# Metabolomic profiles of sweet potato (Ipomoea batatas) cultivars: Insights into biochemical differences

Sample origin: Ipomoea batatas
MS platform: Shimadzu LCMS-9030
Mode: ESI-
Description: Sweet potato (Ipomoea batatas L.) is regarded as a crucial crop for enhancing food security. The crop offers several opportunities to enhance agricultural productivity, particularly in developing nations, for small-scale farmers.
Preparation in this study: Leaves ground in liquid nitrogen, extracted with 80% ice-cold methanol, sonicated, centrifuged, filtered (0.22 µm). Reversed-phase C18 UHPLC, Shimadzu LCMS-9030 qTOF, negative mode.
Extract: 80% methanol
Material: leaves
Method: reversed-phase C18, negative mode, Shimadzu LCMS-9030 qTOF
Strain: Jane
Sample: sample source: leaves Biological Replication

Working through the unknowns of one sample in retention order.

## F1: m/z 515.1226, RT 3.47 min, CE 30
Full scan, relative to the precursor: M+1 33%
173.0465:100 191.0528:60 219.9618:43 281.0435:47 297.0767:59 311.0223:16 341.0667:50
Ion formula C25H23O12-; adduct and structure open. A better scan would help confirm this.

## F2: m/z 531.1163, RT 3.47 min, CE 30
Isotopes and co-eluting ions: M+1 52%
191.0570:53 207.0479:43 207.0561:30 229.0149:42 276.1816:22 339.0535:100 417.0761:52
Best ion formula, uncertain: C25H23O13-. A better scan would help confirm this.

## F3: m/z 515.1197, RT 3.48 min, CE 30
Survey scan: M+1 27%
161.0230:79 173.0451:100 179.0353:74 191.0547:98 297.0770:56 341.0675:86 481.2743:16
[M-H]- of C25H24O12; probably Isochlorogenic acid A, O=C(C=Cc1ccc(O)c(O)c1)OC1CC(O)(C(=O)O)CC(OC(=O)C=Cc2ccc(O)c(O)c2)C1O or a near isomer. Likely class: Organooxygen compounds.
Fragment ions: 173.0451 C7H9O5-; 179.0353 C9H7O4-; 191.0547 C7H11O6-; 297.0770 C17H13O5-; 341.0675 C18H13O7-

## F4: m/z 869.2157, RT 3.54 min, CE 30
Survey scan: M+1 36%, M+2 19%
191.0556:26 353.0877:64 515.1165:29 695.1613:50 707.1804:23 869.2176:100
Best ion formula, uncertain: C41H41O21-. A better scan would help confirm this.
Fragment ions: 191.0556 C7H11O6-; 353.0877 C16H17O9-; 515.1165 C25H23O12-; 695.1613 C34H31O16-; 707.1804 C32H35O18-; 869.2176 C41H41O21- (precursor)

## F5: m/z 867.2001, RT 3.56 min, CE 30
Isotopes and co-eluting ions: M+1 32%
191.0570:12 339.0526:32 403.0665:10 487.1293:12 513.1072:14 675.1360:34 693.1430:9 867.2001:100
Best ion formula, uncertain: C41H39O21-.
Fragment ions: 403.0665 C19H15O10-; 487.1293 C17H27O16-; 513.1072 C18H25O17-; 675.1360 C34H27O15-; 693.1430 C34H29O16-; 867.2001 C41H39O21- (precursor)

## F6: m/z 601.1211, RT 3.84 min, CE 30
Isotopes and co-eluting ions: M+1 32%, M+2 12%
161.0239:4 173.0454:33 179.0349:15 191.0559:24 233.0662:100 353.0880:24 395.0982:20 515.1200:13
Tentatively O=C(O)CC(=O)OC1C(O)CC(OC(=O)C=Cc2ccc(O)c(O)c2)(C(=O)O)CC1OC(=O)C=Cc1ccc(O)c(O)c1 or a related isomer (C28H26O15, [M-H]-). Likely class: Carboxylic acids and derivatives.
Candidates for C28H26O15 [M-H]-, with the chance of each: 0.19 O=C(O)CC(=O)OC1C(OC(=O)C=Cc2ccc(O)c(O)c2)CC(O)(C(=O)O)CC1OC(=O)C=Cc1ccc(O)c(O)c1; 0.10 O=C(O)CC(=O)OC1CC(O)(C(=O)O)CC(OC(=O)C=Cc2ccc(O)c(O)c2)C1OC(=O)C=Cc1ccc(O)c(O)c1; 0.10 O=C(O)CC(=O)OC1CC(OC(=O)C=Cc2ccc(O)c(O)c2)(C(=O)O)CC(OC(=O)C=Cc2ccc(O)c(O)c2)C1O; 0.07 O=C(O)CC(=O)OC1C(O)CC(OC(=O)C=Cc2ccc(O)c(O)c2)(C(=O)O)CC1OC(=O)C=Cc1ccc(O)c(O)c1; 0.06 COC(=O)C(=O)OC1(C(=O)O)CC(OC(=O)C=Cc2ccc(O)c(O)c2)C(O)C(OC(=O)C=Cc2ccc(O)c(O)c2)C1; 0.48 not listed
Fragment ions: 161.0239 C9H5O3-; 173.0454 C7H9O5-; 179.0349 C9H7O4-; 191.0559 C7H11O6-; 233.0662 C9H13O7-; 353.0880 C16H17O9-; 395.0982 C18H19O10-; 515.1200 C25H23O12- (C3H2O3 lost)

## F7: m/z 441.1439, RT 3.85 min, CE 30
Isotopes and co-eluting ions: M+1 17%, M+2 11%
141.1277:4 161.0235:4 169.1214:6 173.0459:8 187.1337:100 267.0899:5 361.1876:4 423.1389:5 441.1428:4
C17H29O11S-; most likely C17H30O11S as [M-H]-. No structure assigned. A better scan would help confirm this.
Fragment ions: 141.1277 C9H17O-; 161.0235 C9H5O3-; 173.0459 C7H9O5-; 187.1337 C10H19O3-; 267.0899 C10H19O6S-; 441.1428 C17H29O11S- (precursor)

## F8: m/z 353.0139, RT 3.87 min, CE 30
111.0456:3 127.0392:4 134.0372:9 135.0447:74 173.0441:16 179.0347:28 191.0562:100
Ranked ion formulas (unconfirmed): C8H10N4O10P- (97% of fragment height). The spectrum may be mixed.

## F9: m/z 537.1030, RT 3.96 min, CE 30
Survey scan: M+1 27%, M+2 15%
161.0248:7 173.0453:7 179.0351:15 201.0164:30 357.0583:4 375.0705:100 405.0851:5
[M+Na-2H]- of C25H24O12, probably 3,4-di-O-caffeoylquinic acid, O=C(C=Cc1ccc(O)c(O)c1)OC1CC(O)(C(=O)O)CC(O)C1OC(=O)C=Cc1ccc(O)c(O)c1. Likely class: Organooxygen compounds. Another ion of the same compound would help confirm this.
Fragment ions: 161.0248 C9H5O3- (piece *C(=O)C=Cc1ccc(O)c(O)c1); 173.0453 C7H9O5-; 179.0351 C9H7O4- caffeate; 201.0164 C9H6NaO4-; 357.0583 C16H14NaO8-

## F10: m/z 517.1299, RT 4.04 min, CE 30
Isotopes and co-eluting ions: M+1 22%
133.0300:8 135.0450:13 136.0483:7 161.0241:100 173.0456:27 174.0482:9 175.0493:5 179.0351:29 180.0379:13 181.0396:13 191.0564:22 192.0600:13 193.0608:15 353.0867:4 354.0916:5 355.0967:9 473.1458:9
Tentatively Isochlorogenic acid A, O=C(C=Cc1ccc(O)c(O)c1)OC1CC(O)(C(=O)O)CC(OC(=O)C=Cc2ccc(O)c(O)c2)C1O or a related isomer (C25H24O12, [M-H]-). What was isolated is the M+2 isotope of that ion.

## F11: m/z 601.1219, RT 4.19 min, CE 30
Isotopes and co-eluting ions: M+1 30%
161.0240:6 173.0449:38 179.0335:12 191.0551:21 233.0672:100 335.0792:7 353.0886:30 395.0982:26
Tentatively O=C(O)CC(=O)OC1C(O)CC(OC(=O)C=Cc2ccc(O)c(O)c2)(C(=O)O)CC1OC(=O)C=Cc1ccc(O)c(O)c1 or a related isomer (C28H26O15, [M-H]-). Likely class: Carboxylic acids and derivatives.
Candidates for C28H26O15 [M-H]-, with the chance of each: 0.19 O=C(O)CC(=O)OC1C(OC(=O)C=Cc2ccc(O)c(O)c2)CC(O)(C(=O)O)CC1OC(=O)C=Cc1ccc(O)c(O)c1; 0.10 O=C(O)CC(=O)OC1CC(O)(C(=O)O)CC(OC(=O)C=Cc2ccc(O)c(O)c2)C1OC(=O)C=Cc1ccc(O)c(O)c1; 0.10 O=C(O)CC(=O)OC1CC(OC(=O)C=Cc2ccc(O)c(O)c2)(C(=O)O)CC(OC(=O)C=Cc2ccc(O)c(O)c2)C1O; 0.07 O=C(O)CC(=O)OC1C(O)CC(OC(=O)C=Cc2ccc(O)c(O)c2)(C(=O)O)CC1OC(=O)C=Cc1ccc(O)c(O)c1; 0.06 COC(=O)C(=O)OC1(C(=O)O)CC(OC(=O)C=Cc2ccc(O)c(O)c2)C(O)C(OC(=O)C=Cc2ccc(O)c(O)c2)C1; 0.48 not listed
Fragment ions: 161.0240 C9H5O3-; 173.0449 C7H9O5-; 191.0551 C7H11O6-; 233.0672 C9H13O7-; 353.0886 C16H17O9-; 395.0982 C18H19O10-

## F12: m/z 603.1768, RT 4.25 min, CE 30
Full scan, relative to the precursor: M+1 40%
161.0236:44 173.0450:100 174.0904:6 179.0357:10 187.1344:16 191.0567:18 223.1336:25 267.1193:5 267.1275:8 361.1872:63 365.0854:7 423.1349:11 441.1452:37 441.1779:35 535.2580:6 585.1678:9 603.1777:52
C26H35O14S-; most likely C26H36O14S as [M-H]-. No structure assigned.
Fragment ions: 161.0236 C9H5O3-; 173.0450 C7H9O5-; 179.0357 C9H7O4-; 187.1344 C10H19O3-; 191.0567 C7H11O6-; 223.1336 C13H19O3-; 267.1193 C18H19S-; 267.1275 C11H23O5S-; 361.1872 C17H29O8-; 365.0854 C17H17O9-; 423.1349 C17H27O10S-; 441.1452 C17H29O11S-; 603.1777 C26H35O14S- (precursor)

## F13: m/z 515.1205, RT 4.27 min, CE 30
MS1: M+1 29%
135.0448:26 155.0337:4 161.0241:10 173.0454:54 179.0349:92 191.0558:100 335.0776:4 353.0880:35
[M-H]- of C25H24O12, probably 3,4-di-O-caffeoylquinic acid, O=C(C=Cc1ccc(O)c(O)c1)OC1CC(O)(C(=O)O)CC(O)C1OC(=O)C=Cc1ccc(O)c(O)c1. Likely class: Organooxygen compounds.
Candidates for C25H24O12 [M-H]-, with the chance of each: 0.70 3,4-di-O-caffeoylquinic acid, O=C(C=Cc1ccc(O)c(O)c1)OC1CC(O)(C(=O)O)CC(O)C1OC(=O)C=Cc1ccc(O)c(O)c1; 0.05 Isochlorogenic acid A, O=C(C=Cc1ccc(O)c(O)c1)OC1CC(O)(C(=O)O)CC(OC(=O)C=Cc2ccc(O)c(O)c2)C1O; 0.25 not listed
Fragment ions: 135.0448 C8H7O2- (piece *C=Cc1ccc(O)c(O)c1); 161.0241 C9H5O3- (piece *C(=O)C=Cc1ccc(O)c(O)c1); 173.0454 C7H9O5-; 179.0349 C9H7O4- caffeate; 191.0558 C7H11O6- quinate; 353.0880 C16H17O9-

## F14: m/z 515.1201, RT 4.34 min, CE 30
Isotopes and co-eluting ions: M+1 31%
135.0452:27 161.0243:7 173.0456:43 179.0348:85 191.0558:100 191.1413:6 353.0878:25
[M-H]- of C25H24O12, probably 3,4-di-O-caffeoylquinic acid, O=C(C=Cc1ccc(O)c(O)c1)OC1CC(O)(C(=O)O)CC(O)C1OC(=O)C=Cc1ccc(O)c(O)c1. Likely class: Organooxygen compounds.
Candidates for C25H24O12 [M-H]-, with the chance of each: 0.70 3,4-di-O-caffeoylquinic acid, O=C(C=Cc1ccc(O)c(O)c1)OC1CC(O)(C(=O)O)CC(O)C1OC(=O)C=Cc1ccc(O)c(O)c1; 0.05 Isochlorogenic acid A, O=C(C=Cc1ccc(O)c(O)c1)OC1CC(O)(C(=O)O)CC(OC(=O)C=Cc2ccc(O)c(O)c2)C1O; 0.25 not listed
Fragment ions: 135.0452 C8H7O2- (piece *C=Cc1ccc(O)c(O)c1); 161.0243 C9H5O3- (piece *C(=O)C=Cc1ccc(O)c(O)c1); 173.0456 C7H9O5-; 179.0348 C9H7O4- caffeate; 191.0558 C7H11O6- quinate; 353.0878 C16H17O9-

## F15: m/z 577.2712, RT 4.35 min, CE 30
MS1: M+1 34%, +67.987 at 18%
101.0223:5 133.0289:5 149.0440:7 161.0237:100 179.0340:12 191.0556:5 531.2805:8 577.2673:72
Ranked ion formulas (unconfirmed): C31H40F3N2O3S- (100% of fragment height).

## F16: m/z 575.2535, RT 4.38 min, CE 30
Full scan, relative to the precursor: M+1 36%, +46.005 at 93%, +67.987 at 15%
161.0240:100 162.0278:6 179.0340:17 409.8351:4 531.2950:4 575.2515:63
C30H39O11-; most likely C30H40O11 as [M-H]-. No structure assigned.
Fragment ions: 161.0240 C9H5O3-; 179.0340 C9H7O4-; 575.2515 C30H39O11- (precursor)

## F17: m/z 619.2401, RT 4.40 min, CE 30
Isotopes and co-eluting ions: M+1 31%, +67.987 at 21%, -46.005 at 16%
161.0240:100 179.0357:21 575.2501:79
Best ion formula, uncertain: C31H39O13-.
Fragment ions: 161.0240 C9H5O3-; 179.0357 C9H7O4-; 575.2501 C30H39O11- (CO2 lost)

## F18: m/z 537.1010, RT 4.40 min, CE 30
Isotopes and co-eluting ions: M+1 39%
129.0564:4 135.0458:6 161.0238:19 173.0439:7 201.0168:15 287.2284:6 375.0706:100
[M+Na-2H]- of C25H24O12, probably 3,4-di-O-caffeoylquinic acid, O=C(C=Cc1ccc(O)c(O)c1)OC1CC(O)(C(=O)O)CC(O)C1OC(=O)C=Cc1ccc(O)c(O)c1. Likely class: Organooxygen compounds. Another ion of the same compound would help confirm this.
Fragment ions: 129.0564 C6H9O3-; 135.0458 C8H7O2- (piece *C=Cc1ccc(O)c(O)c1); 161.0238 C9H5O3- (piece *C(=O)C=Cc1ccc(O)c(O)c1); 201.0168 C9H6NaO4-

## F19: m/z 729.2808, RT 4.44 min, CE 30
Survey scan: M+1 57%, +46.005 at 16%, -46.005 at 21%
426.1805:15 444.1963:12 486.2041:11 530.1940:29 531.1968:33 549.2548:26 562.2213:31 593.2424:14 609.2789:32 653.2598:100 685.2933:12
Best ion formula, uncertain: C38H41N4O11-.
Fragment ions: 426.1805 C26H24N3O3-; 531.1968 C26H31N2O10-; 653.2598 C36H37N4O8- (C2H4O3 lost)

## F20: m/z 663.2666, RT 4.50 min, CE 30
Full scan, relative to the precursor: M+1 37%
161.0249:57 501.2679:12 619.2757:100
Best ion formula, uncertain: C33H43O14-.
Fragment ions: 161.0249 C9H5O3-; 619.2757 C32H43O12- (CO2 lost)

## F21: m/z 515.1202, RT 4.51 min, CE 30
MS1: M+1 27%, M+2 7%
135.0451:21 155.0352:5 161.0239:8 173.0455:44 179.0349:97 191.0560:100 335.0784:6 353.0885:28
[M-H]- of C25H24O12, probably 3,4-di-O-caffeoylquinic acid, O=C(C=Cc1ccc(O)c(O)c1)OC1CC(O)(C(=O)O)CC(O)C1OC(=O)C=Cc1ccc(O)c(O)c1. Likely class: Organooxygen compounds.
Candidates for C25H24O12 [M-H]-, with the chance of each: 0.70 3,4-di-O-caffeoylquinic acid, O=C(C=Cc1ccc(O)c(O)c1)OC1CC(O)(C(=O)O)CC(O)C1OC(=O)C=Cc1ccc(O)c(O)c1; 0.05 Isochlorogenic acid A, O=C(C=Cc1ccc(O)c(O)c1)OC1CC(O)(C(=O)O)CC(OC(=O)C=Cc2ccc(O)c(O)c2)C1O; 0.25 not listed
Fragment ions: 135.0451 C8H7O2- (piece *C=Cc1ccc(O)c(O)c1); 155.0352 C7H7O4-; 161.0239 C9H5O3- (piece *C(=O)C=Cc1ccc(O)c(O)c1); 173.0455 C7H9O5-; 179.0349 C9H7O4- caffeate; 191.0560 C7H11O6- quinate; 335.0784 C16H15O8-; 353.0885 C16H17O9-

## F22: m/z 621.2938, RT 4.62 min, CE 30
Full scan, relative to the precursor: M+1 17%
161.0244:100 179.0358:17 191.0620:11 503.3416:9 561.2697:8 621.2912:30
Best ion formula, uncertain: C32H45O12-.
Fragment ions: 161.0244 C9H5O3-; 179.0358 C9H7O4-; 561.2697 C30H41O10- (C2H4O2 lost); 621.2912 C32H45O12- (precursor)
